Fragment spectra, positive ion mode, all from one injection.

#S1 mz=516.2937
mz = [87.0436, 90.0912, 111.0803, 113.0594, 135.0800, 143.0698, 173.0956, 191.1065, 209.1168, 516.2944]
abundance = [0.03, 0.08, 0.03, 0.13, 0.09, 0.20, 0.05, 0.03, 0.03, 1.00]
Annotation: Best ion formula, uncertain: C29H42NO7+. Estimated probability 0.83. Observed at 218 s.
Candidates for C29H38O7 [M+NH4]+, with the chance of each: C=C(C)COCC(O)COc1ccc(C(C)(C)c2ccc(OCC(O)COC(=O)C(=C)C)cc2)cc1: 30% | something else: 70%
Annotated peaks: 87.0436 C4H7O2+ | 90.0912 C4H12NO+ | 111.0803 C7H11O+ | 113.0594 C6H9O2+ | 135.0800 C9H11O+ | 143.0698 C7H11O3+ | 173.0956 C12H13O+ | 191.1065 C12H15O2+ | 209.1168 C12H17O3+ | 516.2944 precursor

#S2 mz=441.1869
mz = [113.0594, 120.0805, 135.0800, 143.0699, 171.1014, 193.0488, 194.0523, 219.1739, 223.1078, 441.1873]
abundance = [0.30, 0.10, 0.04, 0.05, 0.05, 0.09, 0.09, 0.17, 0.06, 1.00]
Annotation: Fragments with one fitting formula: 171.1014 C9H15O3+, 143.0699 C7H11O3+, 135.0800 C9H11O+, 120.0805 C8H10N+, 113.0594 C6H9O2+. Often a marker: 120.0805 (phenylalanine immonium); isomers are possible. No formula scored well. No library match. Observed at 219 s.

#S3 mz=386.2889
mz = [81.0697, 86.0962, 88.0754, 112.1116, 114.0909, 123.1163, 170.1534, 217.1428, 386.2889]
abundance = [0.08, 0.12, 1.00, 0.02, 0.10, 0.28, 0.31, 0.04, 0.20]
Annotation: [M+H]+ of C21H39NO5; a weak lead is COC(=O)CCCCCCCCC(=O)OC1CC(C)(C)N(OC)C(C)(C)C1 or something close to it. Class: Fatty Acyls. Estimated probability 0.52. Observed at 220 s.
Annotated peaks: 81.0697 C6H9+ | 86.0962 C5H12N+ | 88.0754 C4H10NO+ | 114.0909 C6H12NO+ | 123.1163 C9H15+ | 170.1534 C10H20NO+ | 386.2889 precursor

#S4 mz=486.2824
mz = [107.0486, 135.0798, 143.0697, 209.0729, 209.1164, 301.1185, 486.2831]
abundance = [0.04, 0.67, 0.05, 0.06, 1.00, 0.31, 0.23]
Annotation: Best ion formula, uncertain: C28H40NO6+. Class: Benzene and substituted derivatives. Estimated probability 0.74. Observed at 220 s.
Annotated peaks: 107.0486 C7H7O+ | 135.0798 C9H11O+ | 143.0697 C7H11O3+ | 209.1164 C12H17O3+ | 486.2831 precursor

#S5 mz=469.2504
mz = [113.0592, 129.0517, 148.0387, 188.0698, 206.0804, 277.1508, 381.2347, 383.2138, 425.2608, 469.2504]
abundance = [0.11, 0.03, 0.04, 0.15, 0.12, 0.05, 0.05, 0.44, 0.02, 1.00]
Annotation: Likely formula C21H38N2O8 ([M+Na]+, ion C21H38N2NaO8+). Class: Carboxylic acids and derivatives. Estimated probability 0.88. Observed at 226 s.
Annotated peaks: 113.0592 C6H9O2+ | 129.0517 C4H10NaO3+ | 148.0387 C8H6NO2+ | 188.0698 C11H10NO2+ | 206.0804 C11H12NO3+ | 277.1508 C13H22N2NaO3+ | 381.2347 C18H34N2NaO5+ loss of C3H4O3 | 383.2138 C17H32N2NaO6+ loss of C4H6O2 | 425.2608 C20H38N2NaO6+ loss of CO2 | 469.2504 precursor

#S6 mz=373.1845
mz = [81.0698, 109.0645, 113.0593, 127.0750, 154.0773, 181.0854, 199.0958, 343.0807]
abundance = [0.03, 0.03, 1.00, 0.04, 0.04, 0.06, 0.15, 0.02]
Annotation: Likely formula C18H28O8 ([M+H]+, ion C18H29O8+). Estimated probability 0.73. Observed at 227 s.
Annotated peaks: 113.0593 C6H9O2+ | 181.0854 C10H13O3+ | 199.0958 C10H15O4+

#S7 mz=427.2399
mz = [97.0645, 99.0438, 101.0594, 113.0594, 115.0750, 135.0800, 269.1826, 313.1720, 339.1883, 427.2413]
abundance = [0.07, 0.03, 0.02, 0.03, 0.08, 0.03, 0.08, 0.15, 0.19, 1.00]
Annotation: Fragments with one fitting formula: 135.0800 C9H11O+, 115.0750 C6H11O2+, 113.0594 C6H9O2+, 101.0594 C5H9O2+, 99.0438 C5H7O2+, 97.0645 C6H9O+. No formula scored well. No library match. Observed at 228 s.

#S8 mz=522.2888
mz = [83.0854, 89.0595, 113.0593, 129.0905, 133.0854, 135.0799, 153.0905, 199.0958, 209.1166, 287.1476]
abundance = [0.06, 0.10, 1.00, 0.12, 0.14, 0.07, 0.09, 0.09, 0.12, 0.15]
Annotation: Likely formula C24H40O11 ([M+NH4]+, ion C24H44NO11+). Class: Carboxylic acids and derivatives. Estimated probability 0.84. Observed at 229 s.
Annotated peaks: 83.0854 C6H11+ | 89.0595 C4H9O2+ | 113.0593 C6H9O2+ | 129.0905 C7H13O2+ | 133.0854 C6H13O3+ | 135.0799 C9H11O+ | 153.0905 C9H13O2+ | 199.0958 C10H15O4+ | 209.1166 C12H17O3+ | 287.1476 C14H23O6+

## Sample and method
Species: Homo sapiens
Acquired on: Q Exactive
Sample: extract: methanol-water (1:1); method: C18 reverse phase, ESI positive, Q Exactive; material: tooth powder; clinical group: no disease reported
Title: phase2 1000 teeth
